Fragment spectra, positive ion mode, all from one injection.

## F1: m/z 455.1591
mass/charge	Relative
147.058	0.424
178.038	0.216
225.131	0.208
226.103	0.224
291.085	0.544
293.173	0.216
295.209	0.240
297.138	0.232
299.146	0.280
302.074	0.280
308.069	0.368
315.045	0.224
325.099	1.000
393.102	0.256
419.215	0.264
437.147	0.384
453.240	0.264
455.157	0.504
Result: Precursor loses H2O to 437.147. Tentative formulas, best first: C22H28N2NaO5S+ (score 0.09, explains 86%). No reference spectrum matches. tR 1.6 min.

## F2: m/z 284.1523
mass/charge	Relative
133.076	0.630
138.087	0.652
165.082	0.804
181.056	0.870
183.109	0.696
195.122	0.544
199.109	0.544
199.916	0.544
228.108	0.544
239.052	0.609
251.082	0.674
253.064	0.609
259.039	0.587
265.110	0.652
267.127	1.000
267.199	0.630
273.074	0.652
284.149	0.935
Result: Precursor loses NH3 to 267.127. No confident formula. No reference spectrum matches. tR 2.1 min.

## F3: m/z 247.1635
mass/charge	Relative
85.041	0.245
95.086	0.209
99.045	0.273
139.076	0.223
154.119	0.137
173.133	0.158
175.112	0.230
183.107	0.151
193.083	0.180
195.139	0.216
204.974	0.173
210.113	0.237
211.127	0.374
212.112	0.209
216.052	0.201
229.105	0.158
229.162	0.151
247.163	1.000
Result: Small ions: 95.086 C7H11+. No confident formula. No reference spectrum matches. tR 2.6 min.

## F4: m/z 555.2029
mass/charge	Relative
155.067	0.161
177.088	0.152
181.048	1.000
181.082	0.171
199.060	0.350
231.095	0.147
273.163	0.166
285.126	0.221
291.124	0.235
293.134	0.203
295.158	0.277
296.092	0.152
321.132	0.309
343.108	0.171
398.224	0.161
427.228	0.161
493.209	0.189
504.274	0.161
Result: Precursor loses C12H20O10 to 231.095. Tentative formulas, best first: C21H35N2O15+ (score 0.13, explains 96%). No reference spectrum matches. tR 3.0 min.

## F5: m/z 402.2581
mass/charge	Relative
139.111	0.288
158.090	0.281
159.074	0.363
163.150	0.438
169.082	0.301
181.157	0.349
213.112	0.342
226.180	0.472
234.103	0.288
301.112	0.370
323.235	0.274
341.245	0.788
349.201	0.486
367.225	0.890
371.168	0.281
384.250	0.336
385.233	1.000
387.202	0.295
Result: Precursor loses NH3 to 385.233, H2O to 384.250, H2O + NH3 to 367.225. Small ions: 163.150 C12H19+. No confident formula. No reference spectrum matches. tR 3.8 min.

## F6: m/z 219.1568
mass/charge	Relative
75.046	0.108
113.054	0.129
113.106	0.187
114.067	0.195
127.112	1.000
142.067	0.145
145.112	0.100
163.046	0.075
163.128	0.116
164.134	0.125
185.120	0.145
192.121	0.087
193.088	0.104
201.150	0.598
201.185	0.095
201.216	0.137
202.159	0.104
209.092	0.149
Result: A weak lead: MG 8:0, C11H22O4, [M+H]+. tR 4.2 min.
Fragment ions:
- 75.046 = C3H7O2+
- 127.112 = C8H15O+ (loss of C3H8O3)
- 201.150 = C11H21O3+ (loss of H2O)

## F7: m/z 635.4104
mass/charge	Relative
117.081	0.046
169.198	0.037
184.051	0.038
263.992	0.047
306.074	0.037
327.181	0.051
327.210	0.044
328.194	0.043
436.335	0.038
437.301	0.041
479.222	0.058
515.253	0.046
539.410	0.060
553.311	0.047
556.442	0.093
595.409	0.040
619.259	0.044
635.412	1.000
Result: Tentative composition C31H64KO10+. This ion alone may not settle the call. tR 6.6 min.

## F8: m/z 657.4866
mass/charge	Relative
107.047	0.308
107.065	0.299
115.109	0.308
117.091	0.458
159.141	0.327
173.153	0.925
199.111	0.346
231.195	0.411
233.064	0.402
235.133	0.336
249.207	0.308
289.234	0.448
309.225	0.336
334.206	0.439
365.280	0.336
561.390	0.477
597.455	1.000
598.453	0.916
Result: No confident formula. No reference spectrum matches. tR 6.6 min.

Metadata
Species: Homo sapiens
Mass spectrometer: maXis
Study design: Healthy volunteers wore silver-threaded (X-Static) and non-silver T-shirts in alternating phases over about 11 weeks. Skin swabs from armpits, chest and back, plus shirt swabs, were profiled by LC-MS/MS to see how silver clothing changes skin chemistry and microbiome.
Material: skin swab, armpit
Clinical group: healthy
Method: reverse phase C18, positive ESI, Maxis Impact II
Time: Week 3
Study: Lululemon clothes study
Keywords: clothes, beauty
Accession: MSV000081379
